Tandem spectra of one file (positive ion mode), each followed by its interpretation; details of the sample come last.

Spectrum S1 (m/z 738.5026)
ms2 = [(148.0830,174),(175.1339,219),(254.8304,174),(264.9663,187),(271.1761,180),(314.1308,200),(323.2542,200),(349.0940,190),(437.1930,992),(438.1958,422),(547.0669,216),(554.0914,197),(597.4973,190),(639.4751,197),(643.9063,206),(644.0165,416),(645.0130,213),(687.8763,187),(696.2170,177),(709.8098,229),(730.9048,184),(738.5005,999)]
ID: Ion formula probably C41H73NO8P+. This scan alone may not settle the call. Elutes at 369 s.

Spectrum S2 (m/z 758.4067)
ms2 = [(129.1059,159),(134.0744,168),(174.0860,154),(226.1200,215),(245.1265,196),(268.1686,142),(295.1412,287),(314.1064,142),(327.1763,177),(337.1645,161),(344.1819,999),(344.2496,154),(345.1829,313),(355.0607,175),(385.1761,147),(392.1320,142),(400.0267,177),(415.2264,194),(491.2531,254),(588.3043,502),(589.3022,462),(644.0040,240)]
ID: C37H56N7O10+; most likely C37H55N7O10 as [M+H]+. No structure assigned. This scan alone may not settle the call. Elutes at 231 s.
Annotated peaks: 268.1686 = C18H22NO+
Structure candidates for C37H55N7O10 [M+H]+, most likely first: CC(NC(=O)C(N)C(C)C)C(=O)N1CCCC1C(=O)NC(Cc1ccccc1)C(=O)N1CCCC1C(=O)NC(CCC(=O)O)C(=O)NC(C(=O)O)C(C)C (in silico) (0.16); none of these (0.84)

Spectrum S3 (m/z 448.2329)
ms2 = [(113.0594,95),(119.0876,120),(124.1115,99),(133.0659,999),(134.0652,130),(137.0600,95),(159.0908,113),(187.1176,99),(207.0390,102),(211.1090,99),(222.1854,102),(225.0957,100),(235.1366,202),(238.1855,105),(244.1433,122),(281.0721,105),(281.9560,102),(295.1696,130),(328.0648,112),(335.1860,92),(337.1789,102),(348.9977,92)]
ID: Ion formula probably C24H34NO7+. Another ion of the same compound would help confirm this. Elutes at 349 s.
Annotated peaks: 337.1789 = C22H25O3+; 335.1860 = C19H27O5+; 295.1696 = C20H23O2+; 225.0957 = C8H17O7+; 222.1854 = C14H24NO+; 137.0600 = C8H9O2+; 133.0659 = C9H9O+; 124.1115 = C8H14N+; 113.0594 = C6H9O2+

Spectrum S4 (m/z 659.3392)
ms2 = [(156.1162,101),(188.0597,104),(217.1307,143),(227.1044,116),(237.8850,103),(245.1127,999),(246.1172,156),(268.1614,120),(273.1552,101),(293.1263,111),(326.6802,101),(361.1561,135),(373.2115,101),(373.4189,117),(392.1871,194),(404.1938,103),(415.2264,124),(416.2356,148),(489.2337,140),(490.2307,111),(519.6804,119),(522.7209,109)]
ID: Not annotated. Elutes at 204 s.

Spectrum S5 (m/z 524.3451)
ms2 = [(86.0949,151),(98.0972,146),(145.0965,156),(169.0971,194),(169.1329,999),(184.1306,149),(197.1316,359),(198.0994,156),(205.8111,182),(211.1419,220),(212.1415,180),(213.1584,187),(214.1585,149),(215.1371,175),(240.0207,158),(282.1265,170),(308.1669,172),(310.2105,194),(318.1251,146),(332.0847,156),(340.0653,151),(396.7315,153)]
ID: Small ions: 145.0965 C6H13N2O2+, 98.0972 C6H12N+. Elutes at 217 s.

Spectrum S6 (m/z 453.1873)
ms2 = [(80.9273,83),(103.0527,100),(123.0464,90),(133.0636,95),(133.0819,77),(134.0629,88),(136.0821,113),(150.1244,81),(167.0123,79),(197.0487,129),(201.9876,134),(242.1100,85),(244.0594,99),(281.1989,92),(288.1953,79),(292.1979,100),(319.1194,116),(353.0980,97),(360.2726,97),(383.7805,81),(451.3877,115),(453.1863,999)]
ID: Ion formula probably C24H30NaO7+. This scan alone may not settle the call. Elutes at 347 s.

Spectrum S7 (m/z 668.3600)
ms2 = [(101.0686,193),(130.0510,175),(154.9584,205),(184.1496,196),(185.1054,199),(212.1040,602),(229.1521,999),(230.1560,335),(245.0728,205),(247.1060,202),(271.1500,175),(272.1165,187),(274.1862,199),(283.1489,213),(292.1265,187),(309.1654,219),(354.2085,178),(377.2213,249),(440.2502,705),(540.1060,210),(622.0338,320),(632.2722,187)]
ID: C30H50N7O10+; most likely C30H49N7O10 as [M+H]+. No structure assigned. Likely class: Peptidomimetics. This scan alone may not settle the call. Elutes at 211 s.
Annotated peaks: 377.2213 = C19H29N4O4+; 292.1265 = C9H18N5O6+; 274.1862 = C11H24N5O3+; 212.1040 = C9H14N3O3+; 130.0510 = C5H8NO3+

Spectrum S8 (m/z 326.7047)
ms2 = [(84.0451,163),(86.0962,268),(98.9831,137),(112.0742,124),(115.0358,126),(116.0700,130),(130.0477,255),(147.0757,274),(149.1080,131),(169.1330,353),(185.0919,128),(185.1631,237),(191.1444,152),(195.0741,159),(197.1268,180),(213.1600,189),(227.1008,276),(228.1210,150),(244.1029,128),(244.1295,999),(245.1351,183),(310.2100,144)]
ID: Small ions: 116.0700 C5H10NO2+, 86.0962 C5H12N+, 84.0451 C4H6NO+. Elutes at 195 s.

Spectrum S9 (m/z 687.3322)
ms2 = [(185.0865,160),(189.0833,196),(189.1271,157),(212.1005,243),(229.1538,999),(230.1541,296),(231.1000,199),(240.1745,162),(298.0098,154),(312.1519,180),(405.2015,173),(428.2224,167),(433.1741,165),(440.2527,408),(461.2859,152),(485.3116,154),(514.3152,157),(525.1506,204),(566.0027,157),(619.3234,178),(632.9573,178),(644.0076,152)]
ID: No confident match or formula. Elutes at 242 s.

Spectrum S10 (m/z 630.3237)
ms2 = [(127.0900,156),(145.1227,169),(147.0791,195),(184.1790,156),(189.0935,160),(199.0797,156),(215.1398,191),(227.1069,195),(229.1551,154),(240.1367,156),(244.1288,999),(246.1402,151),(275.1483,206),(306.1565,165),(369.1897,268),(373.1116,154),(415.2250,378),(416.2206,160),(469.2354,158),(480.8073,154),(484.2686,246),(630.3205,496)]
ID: Ion formula probably C30H44N7O8+. The call may need more than this one scan. Elutes at 186 s.
Annotated peaks: 630.3205 = C30H44N7O8+ (precursor); 229.1551 = C11H21N2O3+; 227.1069 = C15H15O2+; 215.1398 = C10H19N2O3+; 145.1227 = C8H17O2+
Structure candidates for C30H43N7O8 [M+H]+, most likely first: NCCCCC(NC(=O)C1CCC(=O)N1)C(=O)NC(Cc1ccccc1)C(=O)N1CCCC1C(=O)NC(CCC(N)=O)C(=O)O (in silico) (0.11); none of these (0.89)

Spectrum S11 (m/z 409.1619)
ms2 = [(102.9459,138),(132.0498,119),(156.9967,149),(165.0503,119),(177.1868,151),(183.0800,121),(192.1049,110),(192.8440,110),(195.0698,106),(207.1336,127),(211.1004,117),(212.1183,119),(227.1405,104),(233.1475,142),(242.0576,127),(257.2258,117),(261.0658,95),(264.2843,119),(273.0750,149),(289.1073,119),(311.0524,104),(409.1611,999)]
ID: Ion formula probably C22H26NaO6+. This scan alone may not settle the call. Elutes at 336 s.

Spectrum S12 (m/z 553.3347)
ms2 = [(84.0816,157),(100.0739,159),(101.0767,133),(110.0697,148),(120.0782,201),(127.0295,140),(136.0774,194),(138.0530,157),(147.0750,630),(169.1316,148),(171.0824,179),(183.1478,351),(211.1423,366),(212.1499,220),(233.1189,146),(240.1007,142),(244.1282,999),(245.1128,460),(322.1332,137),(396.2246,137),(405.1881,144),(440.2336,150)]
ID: C26H45N6O7+; most likely C26H44N6O7 as [M+H]+. No structure assigned. This scan alone may not settle the call. Elutes at 187 s.
Annotated peaks: 405.1881 = C22H29O7+; 396.2246 = C18H30N5O5+; 322.1332 = C10H20N5O7+; 244.1282 = C10H18N3O4+; 233.1189 = C14H17O3+; 212.1499 = C9H18N5O+; 84.0816 = C5H10N+
Structure candidates for C26H44N6O7 [M+H]+, most likely first: CC(C)CC(N)C(=O)N1CCCC1C(=O)NC(C(=O)N1CCCC1C(=O)NC(CCC(N)=O)C(=O)O)C(C)C (0.48); CCC(C)C(N)C(=O)N1CCCC1C(=O)NC(C(=O)N1CCCC1C(=O)NC(CCC(N)=O)C(=O)O)C(C)C (in silico) (0.06); none of these (0.46)

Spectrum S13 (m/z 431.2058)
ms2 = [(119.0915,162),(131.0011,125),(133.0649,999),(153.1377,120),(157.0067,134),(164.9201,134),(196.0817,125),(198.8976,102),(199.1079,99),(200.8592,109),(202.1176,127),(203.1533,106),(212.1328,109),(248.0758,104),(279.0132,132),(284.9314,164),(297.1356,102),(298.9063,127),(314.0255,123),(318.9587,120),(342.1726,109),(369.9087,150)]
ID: Ion formula probably C24H31O7+. This scan alone may not settle the call. Much of the strong signal is not assigned to this ion. Elutes at 356 s.

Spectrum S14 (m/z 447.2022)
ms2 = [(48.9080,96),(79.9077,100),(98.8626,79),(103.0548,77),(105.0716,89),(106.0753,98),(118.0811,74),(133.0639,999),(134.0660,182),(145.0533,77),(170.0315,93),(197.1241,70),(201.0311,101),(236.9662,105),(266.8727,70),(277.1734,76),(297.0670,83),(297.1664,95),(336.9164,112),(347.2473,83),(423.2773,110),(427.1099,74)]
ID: Ion formula probably C24H31O8+. Elutes at 336 s.
Annotated peaks: 297.1664 = C23H21+; 133.0639 = C9H9O+; 103.0548 = C8H7+

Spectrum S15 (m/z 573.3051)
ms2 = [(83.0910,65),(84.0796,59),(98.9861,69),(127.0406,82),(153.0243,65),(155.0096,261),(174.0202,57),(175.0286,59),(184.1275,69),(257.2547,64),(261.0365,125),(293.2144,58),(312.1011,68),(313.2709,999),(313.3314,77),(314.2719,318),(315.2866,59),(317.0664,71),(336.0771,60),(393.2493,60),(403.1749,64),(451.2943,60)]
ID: Ion formula probably C25H50O12P+. This scan alone may not settle the call. Elutes at 387 s.

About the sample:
Source given for the study: Homo sapiens
Acquired on: maXis
Preparation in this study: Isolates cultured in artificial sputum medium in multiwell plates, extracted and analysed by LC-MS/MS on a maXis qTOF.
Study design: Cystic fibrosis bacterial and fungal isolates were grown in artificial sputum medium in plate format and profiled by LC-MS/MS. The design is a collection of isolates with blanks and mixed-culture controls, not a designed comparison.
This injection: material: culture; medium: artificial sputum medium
Data set: CF Strains ASM Media
Repository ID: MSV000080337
